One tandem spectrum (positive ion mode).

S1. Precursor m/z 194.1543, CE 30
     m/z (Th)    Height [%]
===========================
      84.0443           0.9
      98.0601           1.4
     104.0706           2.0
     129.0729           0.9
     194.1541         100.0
Composition C12H20NO+; not identified further. A better scan would help confirm this. Elutes at 12.1 min.

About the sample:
Sample origin: Arabidopsis thaliana
Mass spectrometer: Thermo Q Exactive HF hybrid Orbitrap
Method: lipidomics, CSH C18, positive mode
Material: plant tissue
Title: Arabidopsis Nit1 knockout metabolomics
